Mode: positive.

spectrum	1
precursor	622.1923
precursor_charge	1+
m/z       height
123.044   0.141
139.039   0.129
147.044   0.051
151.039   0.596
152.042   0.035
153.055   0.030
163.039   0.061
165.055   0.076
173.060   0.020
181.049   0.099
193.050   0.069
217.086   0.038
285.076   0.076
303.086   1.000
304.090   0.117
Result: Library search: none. No formula scored well. Low-mass fragments fit 139.039 C7H7O3+, 123.044 C7H7O2+. RT 88 s.

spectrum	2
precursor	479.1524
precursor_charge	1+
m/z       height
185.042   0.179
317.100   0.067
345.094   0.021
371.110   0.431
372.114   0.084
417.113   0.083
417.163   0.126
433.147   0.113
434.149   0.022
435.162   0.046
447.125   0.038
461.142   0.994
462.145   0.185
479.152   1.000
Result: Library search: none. No formula scored well. RT 95 s.

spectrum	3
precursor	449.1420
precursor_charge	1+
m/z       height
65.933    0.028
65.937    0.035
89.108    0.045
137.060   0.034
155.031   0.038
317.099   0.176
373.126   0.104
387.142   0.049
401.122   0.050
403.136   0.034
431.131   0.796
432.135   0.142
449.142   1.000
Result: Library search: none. No formula scored well. Low-mass fragments fit 89.108 C4H13N2+. RT 92 s.

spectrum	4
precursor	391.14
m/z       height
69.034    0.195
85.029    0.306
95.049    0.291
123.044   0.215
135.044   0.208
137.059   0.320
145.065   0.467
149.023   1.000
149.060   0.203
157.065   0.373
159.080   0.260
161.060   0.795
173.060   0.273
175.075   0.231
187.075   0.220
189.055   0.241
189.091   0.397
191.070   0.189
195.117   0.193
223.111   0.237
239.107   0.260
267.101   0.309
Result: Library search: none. No formula scored well. Low-mass fragments fit 157.065 C11H9O+, 149.023 C8H5O3+, 145.065 C10H9O+. RT 84 s.

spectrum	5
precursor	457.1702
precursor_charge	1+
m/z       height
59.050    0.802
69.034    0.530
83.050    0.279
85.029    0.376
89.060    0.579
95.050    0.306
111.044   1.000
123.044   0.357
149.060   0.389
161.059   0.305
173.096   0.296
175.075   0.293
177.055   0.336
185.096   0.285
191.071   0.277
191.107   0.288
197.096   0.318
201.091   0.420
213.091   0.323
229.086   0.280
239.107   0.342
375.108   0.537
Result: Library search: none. No formula scored well. Low-mass fragments fit 111.044 C6H7O2+, 89.060 C4H9O2+, 85.029 C4H5O2+. RT 95 s.

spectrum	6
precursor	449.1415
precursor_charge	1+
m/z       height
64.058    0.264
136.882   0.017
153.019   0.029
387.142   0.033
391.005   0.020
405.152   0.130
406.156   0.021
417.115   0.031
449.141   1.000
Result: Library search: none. No formula scored well. RT 86 s.

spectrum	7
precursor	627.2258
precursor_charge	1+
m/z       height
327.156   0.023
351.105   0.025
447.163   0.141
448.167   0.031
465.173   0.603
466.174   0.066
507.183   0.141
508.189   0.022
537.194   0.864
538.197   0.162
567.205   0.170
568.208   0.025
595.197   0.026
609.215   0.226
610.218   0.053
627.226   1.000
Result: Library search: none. No formula scored well. RT 90 s.

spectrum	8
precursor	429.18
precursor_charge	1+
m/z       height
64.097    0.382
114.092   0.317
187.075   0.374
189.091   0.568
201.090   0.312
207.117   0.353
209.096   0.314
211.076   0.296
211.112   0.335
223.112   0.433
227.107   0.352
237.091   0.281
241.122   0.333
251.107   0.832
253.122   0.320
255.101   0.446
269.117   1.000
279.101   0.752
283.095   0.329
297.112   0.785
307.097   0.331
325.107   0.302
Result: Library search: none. No formula scored well. Low-mass fragments fit 114.092 C6H12NO+. RT 94 s.

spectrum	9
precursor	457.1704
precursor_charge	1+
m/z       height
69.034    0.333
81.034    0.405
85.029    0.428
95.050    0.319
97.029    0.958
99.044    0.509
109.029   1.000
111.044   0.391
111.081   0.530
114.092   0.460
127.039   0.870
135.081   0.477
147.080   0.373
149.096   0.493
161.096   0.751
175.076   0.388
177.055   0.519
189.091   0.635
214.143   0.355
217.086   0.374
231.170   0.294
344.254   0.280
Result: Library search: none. No formula scored well. Low-mass fragments fit 127.039 C6H7O3+, 109.029 C6H5O2+, 97.029 C5H5O2+. RT 90 s.

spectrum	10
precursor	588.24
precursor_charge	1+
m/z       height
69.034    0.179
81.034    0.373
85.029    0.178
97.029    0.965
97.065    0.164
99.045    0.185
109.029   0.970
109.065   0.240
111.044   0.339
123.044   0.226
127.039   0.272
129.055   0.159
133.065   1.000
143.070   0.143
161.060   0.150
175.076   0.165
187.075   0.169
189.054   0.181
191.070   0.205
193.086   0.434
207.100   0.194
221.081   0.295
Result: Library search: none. No formula scored well. Low-mass fragments fit 109.029 C6H5O2+, 97.029 C5H5O2+, 81.034 C5H5O+. RT 91 s.

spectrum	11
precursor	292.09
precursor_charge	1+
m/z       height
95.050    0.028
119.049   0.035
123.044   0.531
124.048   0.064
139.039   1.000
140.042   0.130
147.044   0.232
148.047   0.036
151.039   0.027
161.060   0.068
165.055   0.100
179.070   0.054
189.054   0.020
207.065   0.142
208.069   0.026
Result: [M+H]+ of C15H14O6, probably epicatechin, Oc1cc(O)c2c(c1)OC(c1ccc(O)c(O)c1)C(O)C2. Class: Flavonoids. The selected precursor is its M+1 isotope peak. RT 93 s.

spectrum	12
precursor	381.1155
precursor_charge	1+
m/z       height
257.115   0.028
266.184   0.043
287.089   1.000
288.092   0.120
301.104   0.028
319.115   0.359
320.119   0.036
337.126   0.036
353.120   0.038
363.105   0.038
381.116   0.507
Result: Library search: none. No formula scored well. RT 87 s.

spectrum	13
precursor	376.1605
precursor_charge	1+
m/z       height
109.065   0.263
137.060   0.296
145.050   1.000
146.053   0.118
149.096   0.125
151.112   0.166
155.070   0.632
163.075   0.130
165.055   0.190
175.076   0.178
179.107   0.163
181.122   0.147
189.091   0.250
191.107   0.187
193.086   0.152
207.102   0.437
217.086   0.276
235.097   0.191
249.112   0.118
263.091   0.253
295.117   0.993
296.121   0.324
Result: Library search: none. No formula scored well. Low-mass fragments fit 155.070 C8H11O3+, 145.050 C6H9O4+, 109.065 C7H9O+. RT 88 s.

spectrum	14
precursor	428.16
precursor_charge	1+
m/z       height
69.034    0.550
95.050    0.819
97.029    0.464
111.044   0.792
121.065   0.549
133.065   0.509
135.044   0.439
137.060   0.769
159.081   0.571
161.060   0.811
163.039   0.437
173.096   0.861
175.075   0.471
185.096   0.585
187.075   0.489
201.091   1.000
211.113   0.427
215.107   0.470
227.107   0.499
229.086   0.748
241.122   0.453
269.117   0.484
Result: Likely calcium adduct ion: CaC18H30NO8+. RT 86 s.

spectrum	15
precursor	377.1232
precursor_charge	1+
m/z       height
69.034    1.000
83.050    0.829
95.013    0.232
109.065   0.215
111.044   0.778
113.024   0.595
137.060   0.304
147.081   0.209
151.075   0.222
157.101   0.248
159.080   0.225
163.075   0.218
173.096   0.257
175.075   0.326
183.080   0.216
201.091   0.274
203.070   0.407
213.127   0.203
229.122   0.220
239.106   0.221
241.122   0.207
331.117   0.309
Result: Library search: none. No formula scored well. Low-mass fragments fit 113.024 C5H5O3+, 111.044 C6H7O2+, 83.050 C5H7O+. RT 91 s.

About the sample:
Source: Euphorbiaceae
Mass spectrometer: Q-Exactive Plus
Preparation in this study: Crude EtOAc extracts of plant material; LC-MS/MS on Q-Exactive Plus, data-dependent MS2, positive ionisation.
Sample: extract: ethyl acetate; setting: New Caledonia; method: Q-Exactive Plus, ddMS2, positive mode; material: plant crude extract
Study: New Caledonian Euphorbiaceae part2
Repository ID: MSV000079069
